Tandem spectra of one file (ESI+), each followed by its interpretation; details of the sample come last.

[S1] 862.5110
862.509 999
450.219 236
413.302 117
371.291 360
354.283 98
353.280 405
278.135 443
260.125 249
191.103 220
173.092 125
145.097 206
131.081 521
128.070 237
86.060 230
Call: Peaks explained: 353.280 C20H37N2O3+, 131.081 C5H11N2O2+, 128.070 C6H10NO2+, 86.060 C4H8NO+. Likely formula C39H71N7O14 ([M+H]+, ion C39H72N7O14+). (p = 0.82). It comes off at 10.9 min.
Structure candidates for C39H71N7O14 [M+H]+, most likely first: CCCCCCCCCCCCC(O)CC(=O)NC(CCCN(O)C(C)=O)C(=O)NC(CCCN(O)C(C)=O)C(=O)NC(CO)C(=O)NC(CCCN(O)C(C)=O)C(=O)O (in silico) 0.15 | something else 0.85

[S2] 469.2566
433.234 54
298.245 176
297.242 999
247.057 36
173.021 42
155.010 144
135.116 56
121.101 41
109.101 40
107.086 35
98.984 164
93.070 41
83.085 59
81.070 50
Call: Assigned ions: 297.242 C18H33O3+, 155.010 C3H8O5P+, 98.984 H4O4P+. Likely formula C21H41O9P ([M+H]+, ion C21H42O9P+). (p = 0.99). It comes off at 10.9 min.

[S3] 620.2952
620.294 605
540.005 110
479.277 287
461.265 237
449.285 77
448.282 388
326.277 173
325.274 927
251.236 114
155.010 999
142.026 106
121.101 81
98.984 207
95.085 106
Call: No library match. No confident formula. Precursor loses C2H8NO4P to 479.277. Low-mass fragments fit 95.085 C7H11+. It comes off at 10.7 min.

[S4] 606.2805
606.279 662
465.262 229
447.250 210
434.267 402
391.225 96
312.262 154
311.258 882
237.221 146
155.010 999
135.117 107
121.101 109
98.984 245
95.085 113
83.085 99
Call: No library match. No confident formula. Precursor loses C2H8NO4P to 465.262. Low-mass fragments fit 135.117 C10H15+, 121.101 C9H13+, 95.085 C7H11+, 83.085 C6H11+. It comes off at 10.4 min.

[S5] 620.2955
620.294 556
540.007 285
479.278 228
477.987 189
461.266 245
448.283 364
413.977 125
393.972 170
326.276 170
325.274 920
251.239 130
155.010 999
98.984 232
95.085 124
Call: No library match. No confident formula. Precursor loses C2H8NO4P to 479.278. It comes off at 10.7 min.

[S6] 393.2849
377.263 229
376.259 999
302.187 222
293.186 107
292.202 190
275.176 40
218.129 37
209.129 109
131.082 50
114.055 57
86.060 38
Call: Fragment formulas: 376.259 C21H34N3O3+, 292.202 C16H26N3O2+. Tentatively CC(C)(C)C(=O)Nc1cc(NC(=O)C(C)(C)C)cc(NC(=O)C(C)(C)C)c1 (C21H33N3O3, [M+NH4]+). (p = 0.66). It comes off at 10.6 min.
Structure candidates for C21H33N3O3 [M+NH4]+, most likely first: CC(C)(C)C(=O)Nc1cc(NC(=O)C(C)(C)C)cc(NC(=O)C(C)(C)C)c1 0.66 | N-[3,5-bis(2-methylbutanoylamino)phenyl]-2-methylbutanamide, CCC(C)C(=O)Nc1cc(NC(=O)C(C)CC)cc(NC(=O)C(C)CC)c1 0.05 | something else 0.29

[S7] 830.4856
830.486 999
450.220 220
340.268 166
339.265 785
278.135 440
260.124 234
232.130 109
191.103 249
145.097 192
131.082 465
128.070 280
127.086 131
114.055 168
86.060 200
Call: [M+H]+ of C38H67N7O13; probably Amphibactin S, CCCCCCC=CCCCCCC(=O)NC(CCCN(O)C(C)=O)C(=O)NC(CCCN(O)C(C)=O)C(=O)NC(CO)C(=O)NC(CCCN(O)C(C)=O)C(=O)O or a near isomer. (p = 0.77). It comes off at 10.4 min.
Structure candidates for C38H67N7O13 [M+H]+, most likely first: Amphibactin S, CCCCCCC=CCCCCCC(=O)NC(CCCN(O)C(C)=O)C(=O)NC(CCCN(O)C(C)=O)C(=O)NC(CO)C(=O)NC(CCCN(O)C(C)=O)C(=O)O 0.77 | something else 0.23

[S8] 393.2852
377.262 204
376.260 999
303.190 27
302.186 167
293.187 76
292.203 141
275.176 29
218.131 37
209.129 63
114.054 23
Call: Main product ions: 376.260 C21H34N3O3+, 293.187 C16H25N2O3+, 292.203 C16H26N3O2+, 209.129 C11H17N2O2+. Tentatively CC(C)(C)C(=O)Nc1cc(NC(=O)C(C)(C)C)cc(NC(=O)C(C)(C)C)c1 (C21H33N3O3, [M+NH4]+). (p = 0.67). It comes off at 10.6 min.
Structure candidates for C21H33N3O3 [M+NH4]+, most likely first: CC(C)(C)C(=O)Nc1cc(NC(=O)C(C)(C)C)cc(NC(=O)C(C)(C)C)c1 0.67 | N-[3,5-bis(2-methylbutanoylamino)phenyl]-2-methylbutanamide, CCC(C)C(=O)Nc1cc(NC(=O)C(C)CC)cc(NC(=O)C(C)CC)c1 0.05 | something else 0.28

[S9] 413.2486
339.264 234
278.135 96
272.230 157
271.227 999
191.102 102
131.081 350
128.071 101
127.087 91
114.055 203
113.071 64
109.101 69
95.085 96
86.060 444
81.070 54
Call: Ion formula probably C18H39NO7P+. What was isolated is the M+1 isotope of that ion. (p = 0.53). It comes off at 10.6 min.

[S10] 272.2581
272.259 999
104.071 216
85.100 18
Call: Assigned ions: 104.071 C4H10NO2+, 85.100 C6H13+. [M+H]+ of C16H33NO2; probably 2-(Dodecyldimethylammonio)acetate, CCCCCCCCCCCC[N+](C)(C)CC(=O)[O-] or a near isomer. Class: Carboxylic acids and derivatives. (p = 0.79). It comes off at 10.6 min.
Structure candidates for C16H33NO2 [M+H]+, most likely first: 2-(Dodecyldimethylammonio)acetate, CCCCCCCCCCCC[N+](C)(C)CC(=O)[O-] 0.79 | something else 0.21

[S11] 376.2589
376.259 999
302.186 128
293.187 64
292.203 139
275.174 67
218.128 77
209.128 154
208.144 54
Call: Assigned ions: 302.186 C17H24N3O2+, 292.203 C16H26N3O2+, 209.128 C11H17N2O2+. Tentatively CC(C)(C)C(=O)Nc1cc(NC(=O)C(C)(C)C)cc(NC(=O)C(C)(C)C)c1 (C21H33N3O3, [M+H]+). Class: Benzene and substituted derivatives. (p = 0.70). It comes off at 10.7 min.
Structure candidates for C21H33N3O3 [M+H]+, most likely first: CC(C)(C)C(=O)Nc1cc(NC(=O)C(C)(C)C)cc(NC(=O)C(C)(C)C)c1 0.70 | something else 0.30

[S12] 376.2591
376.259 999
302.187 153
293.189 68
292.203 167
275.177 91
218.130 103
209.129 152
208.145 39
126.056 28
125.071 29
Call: Main product ions: 302.187 C17H24N3O2+, 292.203 C16H26N3O2+, 218.130 C12H16N3O+, 209.129 C11H17N2O2+. [M+H]+ of C21H33N3O3, probably CC(C)(C)C(=O)Nc1cc(NC(=O)C(C)(C)C)cc(NC(=O)C(C)(C)C)c1. (p = 0.70). It comes off at 10.6 min.
Structure candidates for C21H33N3O3 [M+H]+, most likely first: CC(C)(C)C(=O)Nc1cc(NC(=O)C(C)(C)C)cc(NC(=O)C(C)(C)C)c1 0.70 | something else 0.30

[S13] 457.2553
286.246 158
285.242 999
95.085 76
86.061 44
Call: Tentatively the lipid LPG 14:0 (C20H41O9P, [M+H]+). This scan alone may not settle the call. (p = 0.62). It comes off at 10.9 min.

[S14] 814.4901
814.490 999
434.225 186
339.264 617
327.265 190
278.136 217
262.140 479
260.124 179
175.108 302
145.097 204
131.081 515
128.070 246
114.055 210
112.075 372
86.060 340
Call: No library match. No confident formula. Low-mass fragments fit 131.081 C5H11N2O2+, 114.055 C5H8NO2+, 86.060 C4H8NO+. It comes off at 10.5 min.

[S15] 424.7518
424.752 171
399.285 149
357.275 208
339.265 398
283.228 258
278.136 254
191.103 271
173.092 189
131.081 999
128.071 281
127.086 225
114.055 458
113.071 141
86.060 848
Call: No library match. No confident formula. Low-mass fragments fit 114.055 C5H8NO2+, 113.071 C5H9N2O+, 86.060 C4H8NO+. It comes off at 10.6 min.

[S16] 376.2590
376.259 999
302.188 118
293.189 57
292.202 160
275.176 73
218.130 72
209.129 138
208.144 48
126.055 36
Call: Fragment formulas: 292.202 C16H26N3O2+, 275.176 C16H23N2O2+, 209.129 C11H17N2O2+. Tentatively CC(C)(C)C(=O)Nc1cc(NC(=O)C(C)(C)C)cc(NC(=O)C(C)(C)C)c1 (C21H33N3O3, [M+H]+). (p = 0.70). It comes off at 10.7 min.
Structure candidates for C21H33N3O3 [M+H]+, most likely first: CC(C)(C)C(=O)Nc1cc(NC(=O)C(C)(C)C)cc(NC(=O)C(C)(C)C)c1 0.70 | something else 0.30

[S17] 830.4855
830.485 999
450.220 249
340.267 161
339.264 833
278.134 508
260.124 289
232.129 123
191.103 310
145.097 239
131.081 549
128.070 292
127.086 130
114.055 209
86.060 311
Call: Fragments: 339.264 C19H35N2O3+, 145.097 C6H13N2O2+, 131.081 C5H11N2O2+, 128.070 C6H10NO2+, 114.055 C5H8NO2+, 86.060 C4H8NO+. [M+H]+ of C38H67N7O13; probably Amphibactin S, CCCCCCC=CCCCCCC(=O)NC(CCCN(O)C(C)=O)C(=O)NC(CCCN(O)C(C)=O)C(=O)NC(CO)C(=O)NC(CCCN(O)C(C)=O)C(=O)O or a near isomer. Class: Carboxylic acids and derivatives. (p = 0.78). It comes off at 10.5 min.
Structure candidates for C38H67N7O13 [M+H]+, most likely first: Amphibactin S, CCCCCCC=CCCCCCC(=O)NC(CCCN(O)C(C)=O)C(=O)NC(CCCN(O)C(C)=O)C(=O)NC(CO)C(=O)NC(CCCN(O)C(C)=O)C(=O)O 0.78 | something else 0.22

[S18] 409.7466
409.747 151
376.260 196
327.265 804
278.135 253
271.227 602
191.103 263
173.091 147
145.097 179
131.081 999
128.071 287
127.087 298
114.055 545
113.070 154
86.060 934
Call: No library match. No confident formula. Low-mass fragments fit 114.055 C5H8NO2+, 86.060 C4H8NO+. It comes off at 10.5 min.

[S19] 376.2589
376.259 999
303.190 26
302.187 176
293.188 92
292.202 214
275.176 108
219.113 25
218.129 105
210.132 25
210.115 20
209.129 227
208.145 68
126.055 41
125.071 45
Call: Fragments: 292.202 C16H26N3O2+, 209.129 C11H17N2O2+. [M+H]+ of C21H33N3O3, probably CC(C)(C)C(=O)Nc1cc(NC(=O)C(C)(C)C)cc(NC(=O)C(C)(C)C)c1. (p = 0.71). It comes off at 10.4 min.
Structure candidates for C21H33N3O3 [M+H]+, most likely first: CC(C)(C)C(=O)Nc1cc(NC(=O)C(C)(C)C)cc(NC(=O)C(C)(C)C)c1 0.71 | something else 0.29

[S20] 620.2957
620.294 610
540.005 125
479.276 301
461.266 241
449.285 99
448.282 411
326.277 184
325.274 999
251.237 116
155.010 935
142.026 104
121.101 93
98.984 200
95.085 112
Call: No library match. No confident formula. Precursor loses C2H8NO4P to 479.276. Low-mass fragments fit 121.101 C9H13+, 95.085 C7H11+. It comes off at 10.7 min.

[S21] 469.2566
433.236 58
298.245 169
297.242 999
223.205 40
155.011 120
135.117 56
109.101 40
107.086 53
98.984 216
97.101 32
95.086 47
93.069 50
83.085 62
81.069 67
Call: Fragments: 297.242 C18H33O3+, 155.011 C3H8O5P+, 98.984 H4O4P+. Likely formula C21H41O9P ([M+H]+, ion C21H42O9P+). (p = 0.99). It comes off at 10.9 min.

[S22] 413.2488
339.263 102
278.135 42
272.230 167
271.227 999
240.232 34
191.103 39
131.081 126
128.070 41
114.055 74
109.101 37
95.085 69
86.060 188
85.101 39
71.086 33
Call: Tentatively the lipid LPE 13:0 (C18H38NO7P, [M+H]+). What was isolated is the M+1 isotope of that ion. (p = 0.59). It comes off at 10.6 min.

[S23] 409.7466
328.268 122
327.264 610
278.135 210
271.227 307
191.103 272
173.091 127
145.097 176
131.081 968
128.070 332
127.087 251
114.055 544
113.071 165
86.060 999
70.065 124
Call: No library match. No confident formula. Low-mass fragments fit 114.055 C5H8NO2+, 113.071 C5H9N2O+, 86.060 C4H8NO+, 70.065 C4H8N+. It comes off at 10.6 min.

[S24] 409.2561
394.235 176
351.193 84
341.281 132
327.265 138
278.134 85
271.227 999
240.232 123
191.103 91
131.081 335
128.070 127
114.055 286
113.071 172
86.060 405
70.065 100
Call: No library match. No confident formula. Low-mass fragments fit 114.055 C5H8NO2+, 113.071 C5H9N2O+, 86.060 C4H8NO+, 70.065 C4H8N+. It comes off at 10.8 min.

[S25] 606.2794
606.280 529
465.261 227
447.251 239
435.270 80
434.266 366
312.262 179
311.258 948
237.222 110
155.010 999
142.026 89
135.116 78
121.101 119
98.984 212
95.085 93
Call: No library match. No confident formula. Precursor loses C2H8NO4P to 465.261. Low-mass fragments fit 135.116 C10H15+, 121.101 C9H13+. It comes off at 10.4 min.

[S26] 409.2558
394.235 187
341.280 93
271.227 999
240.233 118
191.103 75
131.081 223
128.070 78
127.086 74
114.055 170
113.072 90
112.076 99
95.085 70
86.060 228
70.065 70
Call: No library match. No confident formula. Low-mass fragments fit 114.055 C5H8NO2+, 113.072 C5H9N2O+, 86.060 C4H8NO+, 70.065 C4H8N+. It comes off at 10.9 min.

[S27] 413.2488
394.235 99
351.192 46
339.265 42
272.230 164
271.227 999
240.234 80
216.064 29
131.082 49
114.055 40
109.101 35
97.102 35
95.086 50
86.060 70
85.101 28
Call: Ion formula probably C18H39NO7P+. What was isolated is the M+1 isotope of that ion. (p = 0.82). It comes off at 10.7 min.

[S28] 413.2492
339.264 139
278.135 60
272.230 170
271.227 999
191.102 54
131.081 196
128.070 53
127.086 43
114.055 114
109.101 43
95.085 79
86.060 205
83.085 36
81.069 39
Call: Probably LPE 13:0, C18H38NO7P, as [M+H]+. What was isolated is the M+1 isotope of that ion. (p = 0.77). It comes off at 10.5 min.

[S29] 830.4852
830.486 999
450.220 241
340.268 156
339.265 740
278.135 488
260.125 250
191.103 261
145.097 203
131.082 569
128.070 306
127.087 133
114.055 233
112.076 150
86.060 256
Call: Assigned ions: 339.265 C19H35N2O3+, 131.082 C5H11N2O2+. [M+H]+ of C38H67N7O13; probably Amphibactin S, CCCCCCC=CCCCCCC(=O)NC(CCCN(O)C(C)=O)C(=O)NC(CCCN(O)C(C)=O)C(=O)NC(CO)C(=O)NC(CCCN(O)C(C)=O)C(=O)O or a near isomer. (p = 0.77). It comes off at 10.4 min.
Structure candidates for C38H67N7O13 [M+H]+, most likely first: Amphibactin S, CCCCCCC=CCCCCCC(=O)NC(CCCN(O)C(C)=O)C(=O)NC(CCCN(O)C(C)=O)C(=O)NC(CO)C(=O)NC(CCCN(O)C(C)=O)C(=O)O 0.77 | something else 0.23

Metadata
Organism: Vibrio coralliilyticus
Acquired on: impact II
This injection: extract: dried (lyophilized) material; material: bacterial culture from coral isolate
Repository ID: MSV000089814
